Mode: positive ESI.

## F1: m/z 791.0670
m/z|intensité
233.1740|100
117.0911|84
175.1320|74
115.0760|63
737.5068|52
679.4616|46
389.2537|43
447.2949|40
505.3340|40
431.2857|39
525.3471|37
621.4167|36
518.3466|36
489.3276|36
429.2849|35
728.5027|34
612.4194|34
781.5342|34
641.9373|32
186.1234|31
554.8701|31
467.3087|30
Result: Small ions: 117.0911 C6H13O2+, 115.0760 C6H11O2+. No confident formula. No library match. RT = 641 s

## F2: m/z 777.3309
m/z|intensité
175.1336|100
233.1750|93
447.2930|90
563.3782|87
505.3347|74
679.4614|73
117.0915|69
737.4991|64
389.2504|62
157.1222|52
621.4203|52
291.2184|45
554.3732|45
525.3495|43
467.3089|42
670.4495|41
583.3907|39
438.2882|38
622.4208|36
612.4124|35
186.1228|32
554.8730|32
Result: Small ions: 117.0915 C6H13O2+. No confident formula. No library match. RT = 711 s

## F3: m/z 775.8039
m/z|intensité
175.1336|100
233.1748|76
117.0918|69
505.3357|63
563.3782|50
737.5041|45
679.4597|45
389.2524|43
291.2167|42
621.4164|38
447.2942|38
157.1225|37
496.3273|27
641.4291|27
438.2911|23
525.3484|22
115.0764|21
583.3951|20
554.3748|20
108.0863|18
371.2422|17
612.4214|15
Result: Small ions: 157.1225 C9H17O2+, 117.0918 C6H13O2+. No confident formula. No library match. RT = 686 s

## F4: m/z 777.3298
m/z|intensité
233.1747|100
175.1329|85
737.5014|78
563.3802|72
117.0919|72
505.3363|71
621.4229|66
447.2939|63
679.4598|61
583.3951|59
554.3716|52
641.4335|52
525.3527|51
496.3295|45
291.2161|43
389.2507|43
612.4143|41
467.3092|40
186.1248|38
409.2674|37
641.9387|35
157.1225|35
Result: Small ions: 157.1225 C9H17O2+. No confident formula. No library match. RT = 648 s

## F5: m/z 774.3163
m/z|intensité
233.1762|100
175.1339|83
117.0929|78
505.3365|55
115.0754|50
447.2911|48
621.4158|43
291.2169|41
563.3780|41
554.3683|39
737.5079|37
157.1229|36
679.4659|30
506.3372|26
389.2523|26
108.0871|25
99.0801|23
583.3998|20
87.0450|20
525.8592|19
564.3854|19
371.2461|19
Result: Small ions: 157.1229 C9H17O2+, 115.0754 C6H11O2+. No confident formula. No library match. RT = 679 s

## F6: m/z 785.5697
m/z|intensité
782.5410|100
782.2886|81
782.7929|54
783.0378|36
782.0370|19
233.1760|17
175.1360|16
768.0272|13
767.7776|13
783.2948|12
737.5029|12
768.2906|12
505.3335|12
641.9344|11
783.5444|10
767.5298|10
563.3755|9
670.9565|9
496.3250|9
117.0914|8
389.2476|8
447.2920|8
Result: Small ions: 117.0914 C6H13O2+. No confident formula. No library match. RT = 630 s

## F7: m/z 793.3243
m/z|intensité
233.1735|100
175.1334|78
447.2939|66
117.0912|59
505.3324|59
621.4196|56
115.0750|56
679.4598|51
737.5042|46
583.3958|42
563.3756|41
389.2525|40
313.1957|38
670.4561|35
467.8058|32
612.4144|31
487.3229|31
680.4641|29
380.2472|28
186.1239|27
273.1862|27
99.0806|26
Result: Small ions: 117.0912 C6H13O2+, 99.0806 C6H11O+. No confident formula. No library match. RT = 691 s

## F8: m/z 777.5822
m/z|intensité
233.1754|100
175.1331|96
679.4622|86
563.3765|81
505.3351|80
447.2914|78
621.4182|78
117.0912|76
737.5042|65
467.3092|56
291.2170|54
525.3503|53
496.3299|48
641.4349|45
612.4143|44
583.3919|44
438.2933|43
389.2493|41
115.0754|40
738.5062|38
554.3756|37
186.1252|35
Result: Small ions: 117.0912 C6H13O2+, 115.0754 C6H11O2+. No confident formula. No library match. RT = 709 s

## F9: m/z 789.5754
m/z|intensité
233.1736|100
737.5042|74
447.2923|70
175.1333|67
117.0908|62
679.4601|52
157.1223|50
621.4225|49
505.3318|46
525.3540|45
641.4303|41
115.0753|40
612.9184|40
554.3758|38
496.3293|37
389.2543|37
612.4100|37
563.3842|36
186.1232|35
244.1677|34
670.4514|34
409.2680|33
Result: Small ions: 157.1223 C9H17O2+, 115.0753 C6H11O2+. No confident formula. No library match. RT = 654 s

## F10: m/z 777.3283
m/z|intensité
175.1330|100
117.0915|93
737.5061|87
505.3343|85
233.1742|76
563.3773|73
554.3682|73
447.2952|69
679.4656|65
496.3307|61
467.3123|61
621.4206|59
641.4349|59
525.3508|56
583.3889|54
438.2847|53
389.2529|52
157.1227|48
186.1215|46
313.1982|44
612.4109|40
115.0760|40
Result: Small ions: 157.1227 C9H17O2+, 117.0915 C6H13O2+, 115.0760 C6H11O2+. No confident formula. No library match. RT = 627 s

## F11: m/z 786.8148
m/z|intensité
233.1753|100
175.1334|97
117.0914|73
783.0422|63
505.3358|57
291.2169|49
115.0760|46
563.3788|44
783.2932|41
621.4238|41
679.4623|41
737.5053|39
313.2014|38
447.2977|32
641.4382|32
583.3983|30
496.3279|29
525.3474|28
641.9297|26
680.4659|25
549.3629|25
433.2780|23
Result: Small ions: 117.0914 C6H13O2+, 115.0760 C6H11O2+. No confident formula. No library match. RT = 648 s

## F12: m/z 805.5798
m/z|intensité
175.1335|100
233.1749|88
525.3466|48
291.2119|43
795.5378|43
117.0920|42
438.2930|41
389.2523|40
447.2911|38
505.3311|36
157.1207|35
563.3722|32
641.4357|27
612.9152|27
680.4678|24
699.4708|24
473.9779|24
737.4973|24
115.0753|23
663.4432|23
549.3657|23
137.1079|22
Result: Small ions: 137.1079 C8H13N2+, 115.0753 C6H11O2+. No confident formula. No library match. RT = 710 s

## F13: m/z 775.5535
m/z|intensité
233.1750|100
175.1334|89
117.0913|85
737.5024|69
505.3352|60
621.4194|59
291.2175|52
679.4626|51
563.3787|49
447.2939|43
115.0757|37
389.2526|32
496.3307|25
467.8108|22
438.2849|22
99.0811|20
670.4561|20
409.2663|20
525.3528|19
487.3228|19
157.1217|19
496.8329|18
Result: Small ions: 117.0913 C6H13O2+, 115.0757 C6H11O2+, 99.0811 C6H11O+. No confident formula. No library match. RT = 654 s

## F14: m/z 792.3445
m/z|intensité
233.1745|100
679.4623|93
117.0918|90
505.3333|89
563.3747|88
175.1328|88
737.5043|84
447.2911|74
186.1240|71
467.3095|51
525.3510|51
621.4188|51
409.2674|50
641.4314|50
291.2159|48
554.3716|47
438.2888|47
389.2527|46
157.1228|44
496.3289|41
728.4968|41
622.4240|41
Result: Small ions: 157.1228 C9H17O2+, 117.0918 C6H13O2+. No confident formula. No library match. RT = 719 s

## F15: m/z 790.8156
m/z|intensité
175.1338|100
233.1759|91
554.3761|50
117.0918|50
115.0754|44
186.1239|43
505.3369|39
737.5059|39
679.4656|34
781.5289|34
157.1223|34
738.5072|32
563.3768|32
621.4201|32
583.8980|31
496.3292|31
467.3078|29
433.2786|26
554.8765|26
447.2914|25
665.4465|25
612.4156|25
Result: Small ions: 157.1223 C9H17O2+, 117.0918 C6H13O2+, 115.0754 C6H11O2+. No confident formula. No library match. RT = 657 s

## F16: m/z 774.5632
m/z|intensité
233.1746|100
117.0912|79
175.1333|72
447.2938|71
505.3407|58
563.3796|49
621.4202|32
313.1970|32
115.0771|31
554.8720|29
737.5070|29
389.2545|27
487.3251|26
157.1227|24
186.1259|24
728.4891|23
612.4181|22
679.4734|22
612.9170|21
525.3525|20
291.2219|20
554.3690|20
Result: Small ions: 157.1227 C9H17O2+, 117.0912 C6H13O2+. No confident formula. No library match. RT = 631 s

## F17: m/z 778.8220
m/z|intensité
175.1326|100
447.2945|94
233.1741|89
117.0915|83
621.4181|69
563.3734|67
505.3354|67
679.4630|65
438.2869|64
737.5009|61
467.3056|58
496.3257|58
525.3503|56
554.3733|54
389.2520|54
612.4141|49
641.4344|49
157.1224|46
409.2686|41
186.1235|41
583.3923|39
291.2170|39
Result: Small ions: 157.1224 C9H17O2+, 117.0915 C6H13O2+. No confident formula. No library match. RT = 705 s

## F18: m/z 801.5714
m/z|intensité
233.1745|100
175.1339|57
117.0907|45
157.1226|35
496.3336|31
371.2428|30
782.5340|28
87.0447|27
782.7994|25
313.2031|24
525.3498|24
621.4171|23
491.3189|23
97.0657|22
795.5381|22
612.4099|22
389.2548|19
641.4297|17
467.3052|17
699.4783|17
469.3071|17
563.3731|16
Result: Small ions: 157.1226 C9H17O2+, 87.0447 C4H7O2+. No confident formula. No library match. RT = 715 s

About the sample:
Species: Mus musculus
Acquired on: impact
Study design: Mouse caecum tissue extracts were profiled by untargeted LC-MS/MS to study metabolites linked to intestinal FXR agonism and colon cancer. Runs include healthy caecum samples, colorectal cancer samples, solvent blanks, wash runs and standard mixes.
Health: healthy
Method: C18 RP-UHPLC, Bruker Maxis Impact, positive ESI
Extract: methanol-water (1:1)
Material: caecum tissue
Study: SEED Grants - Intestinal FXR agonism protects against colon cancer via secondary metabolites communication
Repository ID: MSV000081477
